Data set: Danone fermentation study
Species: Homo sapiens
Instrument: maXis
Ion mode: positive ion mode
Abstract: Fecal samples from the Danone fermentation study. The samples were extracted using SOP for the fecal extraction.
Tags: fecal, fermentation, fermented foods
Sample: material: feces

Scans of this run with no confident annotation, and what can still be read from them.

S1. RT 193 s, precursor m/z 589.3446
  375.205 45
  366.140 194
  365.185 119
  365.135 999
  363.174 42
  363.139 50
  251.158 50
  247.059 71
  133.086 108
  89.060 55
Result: Best ion formula, uncertain: C26H53O14+. A better scan would help confirm this. Some main peaks are unassigned, so the spectrum may be mixed.

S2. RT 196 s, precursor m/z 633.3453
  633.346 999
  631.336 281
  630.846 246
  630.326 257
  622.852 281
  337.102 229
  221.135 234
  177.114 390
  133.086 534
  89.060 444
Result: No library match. No confident formula. Low-mass fragments fit 133.086 C6H13O3+, 89.060 C4H9O2+.

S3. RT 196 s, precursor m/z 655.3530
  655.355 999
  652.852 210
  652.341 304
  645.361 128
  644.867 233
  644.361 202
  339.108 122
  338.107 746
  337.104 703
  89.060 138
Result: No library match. No confident formula. Low-mass fragments fit 89.060 C4H9O2+.

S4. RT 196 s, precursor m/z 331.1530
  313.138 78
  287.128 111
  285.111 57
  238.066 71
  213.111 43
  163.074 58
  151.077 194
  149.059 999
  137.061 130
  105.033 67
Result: Likely formula C19H22O5 ([M+H]+, ion C19H23O5+). A better scan would help confirm this. Confidence 0.73.
Annotated peaks: 105.033 = C7H5O+; 149.059 = C9H9O2+; 213.111 = C11H17O4+; 285.111 = C17H17O4+; 287.128 = C17H19O4+

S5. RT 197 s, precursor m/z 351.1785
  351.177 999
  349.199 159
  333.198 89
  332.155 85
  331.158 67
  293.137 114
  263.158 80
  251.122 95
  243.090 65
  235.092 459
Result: Best ion formula, uncertain: C17H28NaO6+. A better scan would help confirm this.

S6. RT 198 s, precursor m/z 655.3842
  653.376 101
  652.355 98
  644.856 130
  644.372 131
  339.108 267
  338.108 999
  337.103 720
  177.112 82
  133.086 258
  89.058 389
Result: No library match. No confident formula.

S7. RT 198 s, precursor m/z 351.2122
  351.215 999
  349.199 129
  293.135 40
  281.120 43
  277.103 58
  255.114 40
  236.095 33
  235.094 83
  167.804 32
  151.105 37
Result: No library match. No confident formula.

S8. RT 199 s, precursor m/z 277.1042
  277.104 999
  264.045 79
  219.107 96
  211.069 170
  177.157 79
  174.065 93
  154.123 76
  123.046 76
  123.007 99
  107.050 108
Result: Composition C13H18NaO5+; not identified further. Another ion of the same compound would help confirm this.

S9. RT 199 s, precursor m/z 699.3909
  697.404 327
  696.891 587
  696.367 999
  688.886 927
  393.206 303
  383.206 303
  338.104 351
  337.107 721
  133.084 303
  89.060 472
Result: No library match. No confident formula. Low-mass fragments fit 89.060 C4H9O2+.

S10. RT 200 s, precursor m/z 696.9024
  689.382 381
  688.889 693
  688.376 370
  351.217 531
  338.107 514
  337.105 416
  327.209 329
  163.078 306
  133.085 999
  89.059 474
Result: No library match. No confident formula. Low-mass fragments fit 89.059 C4H9O2+.

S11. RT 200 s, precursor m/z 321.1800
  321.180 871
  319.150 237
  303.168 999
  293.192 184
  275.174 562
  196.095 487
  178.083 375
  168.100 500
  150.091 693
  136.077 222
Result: Composition C17H25N2O4+; not identified further. A better scan would help confirm this.

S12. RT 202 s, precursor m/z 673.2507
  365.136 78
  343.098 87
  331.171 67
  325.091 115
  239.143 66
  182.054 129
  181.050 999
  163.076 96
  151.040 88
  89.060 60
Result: Best ion formula, uncertain: C34H41O14+. A better scan would help confirm this.

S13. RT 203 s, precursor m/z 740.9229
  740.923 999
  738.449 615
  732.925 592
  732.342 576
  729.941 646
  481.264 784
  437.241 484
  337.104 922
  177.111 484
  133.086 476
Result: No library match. No confident formula. Low-mass fragments fit 133.086 C6H13O3+.

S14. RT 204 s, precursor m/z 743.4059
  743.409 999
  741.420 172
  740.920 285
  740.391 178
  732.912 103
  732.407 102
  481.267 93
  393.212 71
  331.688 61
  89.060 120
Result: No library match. No confident formula. Low-mass fragments fit 89.060 C4H9O2+.

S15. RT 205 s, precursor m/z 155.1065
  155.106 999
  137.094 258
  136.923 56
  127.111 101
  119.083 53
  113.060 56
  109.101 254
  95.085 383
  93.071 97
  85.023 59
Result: Likely formula C9H14O2 ([M+H]+, ion C9H15O2+). A better scan would help confirm this. Confidence 0.86.
Annotated peaks: 93.071 = C7H9+; 95.085 = C7H11+; 109.101 = C8H13+; 113.060 = C6H9O2+; 127.111 = C8H15O+; 155.106 = C9H15O2+ (precursor)
Chance of each structure for C9H14O2 [M+H]+: 5-pent-1-enyloxolan-2-one, CCCC=CC1CCC(=O)O1: 0.13; 5-(3-methylbut-1-enyl)oxolan-2-one, CC(C)C=CC1CCC(=O)O1: 0.04; something else: 0.83

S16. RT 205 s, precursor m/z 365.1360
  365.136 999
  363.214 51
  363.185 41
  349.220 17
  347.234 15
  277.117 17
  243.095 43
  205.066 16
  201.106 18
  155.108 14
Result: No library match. No confident formula.

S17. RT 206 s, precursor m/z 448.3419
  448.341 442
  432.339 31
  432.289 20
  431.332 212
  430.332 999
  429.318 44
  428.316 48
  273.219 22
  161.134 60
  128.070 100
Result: Composition C27H46NO4+; not identified further. A better scan would help confirm this. Confidence 0.96.
Annotated peaks: 128.070 = C6H10NO2+; 430.332 = C27H44NO3+; 448.341 = C27H46NO4+ (precursor)

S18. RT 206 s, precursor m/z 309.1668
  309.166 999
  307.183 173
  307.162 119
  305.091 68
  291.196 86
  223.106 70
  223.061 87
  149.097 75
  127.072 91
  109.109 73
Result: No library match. No confident formula.

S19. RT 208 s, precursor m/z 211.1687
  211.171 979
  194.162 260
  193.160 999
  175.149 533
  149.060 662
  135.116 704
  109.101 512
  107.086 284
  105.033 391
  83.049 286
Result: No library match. No confident formula. Low-mass fragments fit 135.116 C10H15+, 109.101 C8H13+.

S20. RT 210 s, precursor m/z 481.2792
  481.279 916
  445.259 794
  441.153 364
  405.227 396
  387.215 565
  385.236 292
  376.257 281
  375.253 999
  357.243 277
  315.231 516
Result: Likely formula C26H40O8 ([M+H]+, ion C26H41O8+). Confidence 0.79.
Annotated peaks: 315.231 = C21H31O2+; 357.243 = C23H33O3+; 375.253 = C23H35O4+; 385.236 = C24H33O4+; 387.215 = C23H31O5+; 405.227 = C23H33O6+; 445.259 = C26H37O6+; 481.279 = C26H41O8+ (precursor)

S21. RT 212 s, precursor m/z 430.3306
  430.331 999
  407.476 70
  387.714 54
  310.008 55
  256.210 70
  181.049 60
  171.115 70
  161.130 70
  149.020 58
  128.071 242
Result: Best ion formula, uncertain: C27H44NO3+.

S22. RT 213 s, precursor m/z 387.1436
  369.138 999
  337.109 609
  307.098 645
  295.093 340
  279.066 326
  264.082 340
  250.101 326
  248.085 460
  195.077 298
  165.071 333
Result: Best ion formula, uncertain: C21H23O7+. A better scan would help confirm this.

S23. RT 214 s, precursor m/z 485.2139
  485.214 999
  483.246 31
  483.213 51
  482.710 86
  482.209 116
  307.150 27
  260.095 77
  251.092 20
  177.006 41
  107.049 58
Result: Best ion formula, uncertain: C25H34NaO8+. A better scan would help confirm this.

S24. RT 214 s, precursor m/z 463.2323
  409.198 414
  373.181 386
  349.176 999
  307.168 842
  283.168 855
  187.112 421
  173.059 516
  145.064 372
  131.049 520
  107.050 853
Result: Likely formula C25H34O8 ([M+H]+, ion C25H35O8+). Confidence 0.97.
Annotated peaks: 107.050 = C7H7O+; 131.049 = C9H7O+; 145.064 = C10H9O+; 173.059 = C11H9O2+; 187.112 = C13H15O+; 283.168 = C19H23O2+; 373.181 = C25H25O3+; 409.198 = C25H29O5+
Chance of each structure for C25H34O8 [M+H]+: OCC1OC(OC(CCCCc2ccc(O)cc2)CCc2ccc(O)cc2)C(O)C(O)C1O: 0.10; something else: 0.90

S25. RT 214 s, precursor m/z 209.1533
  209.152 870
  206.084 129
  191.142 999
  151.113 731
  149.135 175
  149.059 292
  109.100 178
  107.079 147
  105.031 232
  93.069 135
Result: Likely formula C13H20O2 ([M+H]+, ion C13H21O2+).

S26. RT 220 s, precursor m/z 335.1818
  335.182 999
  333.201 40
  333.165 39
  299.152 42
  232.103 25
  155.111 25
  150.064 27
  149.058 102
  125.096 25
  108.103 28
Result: Best ion formula, uncertain: C17H28NaO5+. Another ion of the same compound would help confirm this.

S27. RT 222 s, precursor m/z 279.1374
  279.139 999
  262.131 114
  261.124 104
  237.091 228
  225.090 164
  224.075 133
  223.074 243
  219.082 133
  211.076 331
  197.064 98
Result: Best ion formula, uncertain: C19H19O2+.

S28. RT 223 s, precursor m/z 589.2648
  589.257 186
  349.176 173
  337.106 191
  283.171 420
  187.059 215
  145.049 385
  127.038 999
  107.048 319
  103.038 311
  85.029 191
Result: Composition C31H41O11+; not identified further. A better scan would help confirm this. Confidence 0.91.
Annotated peaks: 85.029 = C4H5O2+; 103.038 = C4H7O3+; 127.038 = C6H7O3+; 145.049 = C6H9O4+; 187.059 = C8H11O5+; 337.106 = C20H17O5+; 589.257 = C31H41O11+ (precursor)

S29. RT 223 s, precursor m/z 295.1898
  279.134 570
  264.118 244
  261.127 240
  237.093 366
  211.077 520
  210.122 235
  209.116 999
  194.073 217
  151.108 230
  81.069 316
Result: Composition C17H27O4+; not identified further. Some main peaks are unassigned, so the spectrum may be mixed.

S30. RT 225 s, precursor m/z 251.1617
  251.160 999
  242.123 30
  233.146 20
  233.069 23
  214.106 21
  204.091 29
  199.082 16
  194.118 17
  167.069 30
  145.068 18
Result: Best ion formula, uncertain: C13H24NaO3+. A better scan would help confirm this.
